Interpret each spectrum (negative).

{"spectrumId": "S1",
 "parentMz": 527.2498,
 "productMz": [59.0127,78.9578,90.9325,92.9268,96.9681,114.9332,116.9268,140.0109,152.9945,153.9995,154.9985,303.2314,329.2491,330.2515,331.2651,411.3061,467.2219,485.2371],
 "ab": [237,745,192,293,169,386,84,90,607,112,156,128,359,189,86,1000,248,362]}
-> Precursor loses C2H2O to 485.2371. Small ions: 59.0127 C2H3O2-.

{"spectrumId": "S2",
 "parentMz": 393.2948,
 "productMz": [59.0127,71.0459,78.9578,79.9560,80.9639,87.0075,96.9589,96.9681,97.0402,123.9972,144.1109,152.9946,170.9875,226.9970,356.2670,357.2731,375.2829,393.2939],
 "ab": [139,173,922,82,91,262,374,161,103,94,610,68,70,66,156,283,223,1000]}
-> Precursor loses H2O to 375.2829. Small ions: 97.0402 C4H5N2O-, 87.0075 C3H3O3-.

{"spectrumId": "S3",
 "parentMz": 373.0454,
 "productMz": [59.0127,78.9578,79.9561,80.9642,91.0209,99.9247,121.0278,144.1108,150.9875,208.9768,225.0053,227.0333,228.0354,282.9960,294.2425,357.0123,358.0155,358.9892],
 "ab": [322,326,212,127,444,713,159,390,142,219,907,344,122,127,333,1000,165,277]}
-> Small ions: 59.0127 C2H3O2-.

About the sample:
Source given for the study: Rattus norvegicus
Instrument: Thermo Q Exactive HF-X Orbitrap
Sample: method: negative ion mode, reversed phase HSS T3; chromatography: Reversed phase; ACQUITY UPLC HSS T3 (100 x 2.1mm,1.8um); material: Rat H9C2 cell line
Dataset: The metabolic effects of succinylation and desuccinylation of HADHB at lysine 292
